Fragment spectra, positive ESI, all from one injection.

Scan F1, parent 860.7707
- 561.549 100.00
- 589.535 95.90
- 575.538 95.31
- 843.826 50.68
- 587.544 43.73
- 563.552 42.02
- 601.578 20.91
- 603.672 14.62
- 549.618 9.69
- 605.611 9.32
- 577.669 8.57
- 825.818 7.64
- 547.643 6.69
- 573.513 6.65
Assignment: Ion formula C54H102NO6+; adduct and structure open. This scan alone may not settle the call. RT = 27.6 min

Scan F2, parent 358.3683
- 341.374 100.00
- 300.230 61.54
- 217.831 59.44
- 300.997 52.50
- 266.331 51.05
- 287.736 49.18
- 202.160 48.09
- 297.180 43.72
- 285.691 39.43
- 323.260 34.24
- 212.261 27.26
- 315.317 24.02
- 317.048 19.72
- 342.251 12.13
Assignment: Best ion formula, uncertain: C22H48NO2+. RT = 27.6 min

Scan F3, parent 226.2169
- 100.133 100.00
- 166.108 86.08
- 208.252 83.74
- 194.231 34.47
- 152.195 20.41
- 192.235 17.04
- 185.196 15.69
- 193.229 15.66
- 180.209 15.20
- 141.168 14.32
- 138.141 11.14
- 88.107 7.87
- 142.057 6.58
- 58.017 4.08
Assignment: Best ion formula, uncertain: C14H28NO+. This scan alone may not settle the call. Much of the strong signal is not assigned to this ion. RT = 27.6 min

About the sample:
Sample origin: Homo sapiens
MS platform: LTQ Orbitrap Velos
Preparation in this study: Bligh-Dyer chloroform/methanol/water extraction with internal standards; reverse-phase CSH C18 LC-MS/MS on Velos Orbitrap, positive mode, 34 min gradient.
Time: 48 h
Material: cells
Treatment: viral protein N plasmid
Strain: HEK293T
Title: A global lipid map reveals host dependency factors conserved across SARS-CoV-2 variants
